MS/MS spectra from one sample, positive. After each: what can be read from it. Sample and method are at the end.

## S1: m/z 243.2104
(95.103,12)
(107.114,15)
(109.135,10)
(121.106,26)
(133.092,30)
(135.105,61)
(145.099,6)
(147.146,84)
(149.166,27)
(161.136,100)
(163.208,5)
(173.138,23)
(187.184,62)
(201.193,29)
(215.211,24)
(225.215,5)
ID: Composition C18H27+; not identified further. A better scan would help confirm this. Some main peaks are unassigned, so the spectrum may be mixed. Retention 1760 s.

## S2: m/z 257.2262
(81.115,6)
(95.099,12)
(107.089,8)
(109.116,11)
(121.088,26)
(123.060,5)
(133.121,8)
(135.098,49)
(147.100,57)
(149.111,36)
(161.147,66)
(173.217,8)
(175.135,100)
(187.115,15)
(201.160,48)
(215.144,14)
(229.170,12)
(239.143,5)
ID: Composition C19H29+; not identified further. A better scan would help confirm this. Some main peaks are unassigned, so the spectrum may be mixed. Retention 1762 s.

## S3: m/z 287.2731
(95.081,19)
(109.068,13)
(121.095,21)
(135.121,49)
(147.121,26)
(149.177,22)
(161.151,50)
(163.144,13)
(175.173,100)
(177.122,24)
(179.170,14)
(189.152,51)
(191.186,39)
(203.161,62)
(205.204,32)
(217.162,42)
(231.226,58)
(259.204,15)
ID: Unknown. Retention 1763 s.

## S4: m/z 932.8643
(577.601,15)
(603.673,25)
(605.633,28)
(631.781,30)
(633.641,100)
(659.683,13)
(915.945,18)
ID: Tentative composition C59H114NO6+. A better scan would help confirm this. Retention 1767 s.

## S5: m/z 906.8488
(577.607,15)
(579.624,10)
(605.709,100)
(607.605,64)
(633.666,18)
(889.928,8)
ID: Tentative composition C57H112NO6+. Retention 1769 s.

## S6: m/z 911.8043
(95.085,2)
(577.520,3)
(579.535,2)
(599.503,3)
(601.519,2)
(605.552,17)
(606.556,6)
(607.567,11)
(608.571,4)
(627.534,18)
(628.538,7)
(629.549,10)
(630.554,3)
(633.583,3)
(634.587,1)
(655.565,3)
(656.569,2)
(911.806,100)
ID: C57H108NaO6+; most likely C57H108O6 as [M+Na]+. No structure assigned. Likely class: Glycerolipids. Retention 1769 s.
Annotated peaks: 911.806 precursor; 655.565 C41H76NaO4+; 627.534 C39H72NaO4+; 605.552 C39H73O4+; 599.503 C37H68NaO4+; 577.520 C37H69O4+; 95.085 C7H11+

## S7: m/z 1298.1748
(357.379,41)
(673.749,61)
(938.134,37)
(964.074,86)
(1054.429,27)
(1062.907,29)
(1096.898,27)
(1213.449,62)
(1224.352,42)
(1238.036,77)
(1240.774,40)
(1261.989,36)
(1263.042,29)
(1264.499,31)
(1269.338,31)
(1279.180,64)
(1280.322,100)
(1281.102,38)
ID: Tentative composition C90H153O4+. Another ion of the same compound would help confirm this. Retention 1770 s.

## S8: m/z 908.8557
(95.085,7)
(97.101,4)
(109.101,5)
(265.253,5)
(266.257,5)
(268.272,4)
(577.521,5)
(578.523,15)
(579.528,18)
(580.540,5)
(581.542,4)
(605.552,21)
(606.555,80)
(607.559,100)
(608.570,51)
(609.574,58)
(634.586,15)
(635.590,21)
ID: Tentative composition C57H112NO6+. What was isolated is the M+2 isotope of that ion. Retention 1772 s.

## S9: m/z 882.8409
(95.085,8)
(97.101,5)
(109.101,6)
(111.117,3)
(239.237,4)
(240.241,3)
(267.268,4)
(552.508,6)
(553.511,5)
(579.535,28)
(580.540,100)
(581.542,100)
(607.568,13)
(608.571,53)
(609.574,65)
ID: Tentative composition C55H110NO6+. What was isolated is the M+2 isotope of that ion. Retention 1775 s.

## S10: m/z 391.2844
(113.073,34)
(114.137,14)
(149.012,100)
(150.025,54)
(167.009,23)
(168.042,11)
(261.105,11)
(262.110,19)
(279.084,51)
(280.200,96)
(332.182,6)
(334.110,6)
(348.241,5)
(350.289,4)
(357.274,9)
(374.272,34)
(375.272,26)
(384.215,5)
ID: Tentative composition C24H39O4+. A better scan would help confirm this. Some main peaks are unassigned, so the spectrum may be mixed. Retention 1780 s.

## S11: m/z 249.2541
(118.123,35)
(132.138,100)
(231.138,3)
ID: Small ions: 132.138 C7H18NO+, 118.123 C6H16NO+. Retention 1783 s.

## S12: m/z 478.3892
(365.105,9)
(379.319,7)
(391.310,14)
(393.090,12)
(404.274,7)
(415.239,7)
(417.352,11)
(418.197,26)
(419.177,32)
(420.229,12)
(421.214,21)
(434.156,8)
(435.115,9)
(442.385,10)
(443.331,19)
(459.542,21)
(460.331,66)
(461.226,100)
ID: Tentative composition C29H52NO4+. A better scan would help confirm this. Retention 1787 s.

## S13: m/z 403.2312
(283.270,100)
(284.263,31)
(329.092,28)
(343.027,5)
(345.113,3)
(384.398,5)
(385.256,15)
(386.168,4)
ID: Tentative composition C20H35O8+. A better scan would help confirm this. Some main peaks are unassigned, so the spectrum may be mixed. Retention 1792 s.

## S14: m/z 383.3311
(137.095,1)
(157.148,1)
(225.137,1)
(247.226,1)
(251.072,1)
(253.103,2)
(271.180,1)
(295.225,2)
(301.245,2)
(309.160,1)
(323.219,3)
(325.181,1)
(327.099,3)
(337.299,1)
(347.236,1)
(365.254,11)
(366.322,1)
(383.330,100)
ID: Tentative composition C27H43O+. A better scan would help confirm this. Retention 1793 s.

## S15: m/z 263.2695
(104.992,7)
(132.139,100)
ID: Tentative composition C14H35N2O2+. Retention 1795 s.
Annotated peaks: 132.139 C7H18NO+ (C7H17NO lost)

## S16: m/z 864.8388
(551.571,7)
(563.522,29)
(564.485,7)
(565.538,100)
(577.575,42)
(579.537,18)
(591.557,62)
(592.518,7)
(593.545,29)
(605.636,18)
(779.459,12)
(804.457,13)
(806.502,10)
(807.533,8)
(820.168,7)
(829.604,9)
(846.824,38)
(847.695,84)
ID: Tentative composition C55H110NO5+. Retention 1800 s.

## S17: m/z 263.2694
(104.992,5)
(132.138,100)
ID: Tentative composition C14H35N2O2+. Retention 1817 s.
Annotated peaks: 132.138 C7H18NO+ (C7H17NO lost)

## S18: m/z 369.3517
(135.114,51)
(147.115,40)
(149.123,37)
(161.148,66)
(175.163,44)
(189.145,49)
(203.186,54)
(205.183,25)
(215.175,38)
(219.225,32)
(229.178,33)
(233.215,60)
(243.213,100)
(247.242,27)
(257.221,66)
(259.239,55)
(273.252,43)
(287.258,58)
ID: Tentative composition C27H45+. A better scan would help confirm this. Some main peaks are unassigned, so the spectrum may be mixed. Retention 1819 s.

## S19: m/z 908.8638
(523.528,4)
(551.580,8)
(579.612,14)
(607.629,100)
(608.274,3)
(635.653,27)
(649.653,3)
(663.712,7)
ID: Tentative composition C57H114NO6+. Retention 1821 s.

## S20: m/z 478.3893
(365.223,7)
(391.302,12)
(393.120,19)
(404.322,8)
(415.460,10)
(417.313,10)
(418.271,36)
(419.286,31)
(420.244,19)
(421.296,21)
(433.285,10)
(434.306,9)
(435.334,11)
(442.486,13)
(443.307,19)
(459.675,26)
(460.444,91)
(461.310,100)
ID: Tentative composition C29H52NO4+. A better scan would help confirm this. Retention 1840 s.

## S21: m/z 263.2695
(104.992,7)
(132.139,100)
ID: Tentative composition C14H35N2O2+. Retention 1852 s.
Annotated peaks: 132.139 C7H18NO+ (C7H17NO lost)

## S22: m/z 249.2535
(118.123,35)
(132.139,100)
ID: Small ions: 132.139 C7H18NO+, 118.123 C6H16NO+. Retention 1855 s.

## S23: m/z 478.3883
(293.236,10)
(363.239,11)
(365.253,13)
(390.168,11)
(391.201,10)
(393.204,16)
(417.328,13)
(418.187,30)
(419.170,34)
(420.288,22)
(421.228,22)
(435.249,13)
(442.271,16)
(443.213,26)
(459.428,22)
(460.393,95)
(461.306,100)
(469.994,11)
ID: Tentative composition C29H52NO4+. A better scan would help confirm this. Retention 1882 s.

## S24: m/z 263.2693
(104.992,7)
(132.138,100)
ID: Tentative composition C14H35N2O2+. Retention 1905 s.
Annotated peaks: 132.138 C7H18NO+ (C7H17NO lost)

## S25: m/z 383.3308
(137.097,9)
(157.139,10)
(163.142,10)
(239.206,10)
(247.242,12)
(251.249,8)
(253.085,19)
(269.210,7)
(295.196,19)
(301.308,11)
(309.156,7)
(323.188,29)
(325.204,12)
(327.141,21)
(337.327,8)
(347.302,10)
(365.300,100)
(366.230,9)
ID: Tentative composition C27H43O+. A better scan would help confirm this. Retention 1938 s.

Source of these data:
Source: Homo sapiens
Mass spectrometer: LTQ Velos ETD
Clinical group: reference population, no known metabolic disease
Method: LC-MS/MS lipidomics positive mode
Material: blood plasma
Study: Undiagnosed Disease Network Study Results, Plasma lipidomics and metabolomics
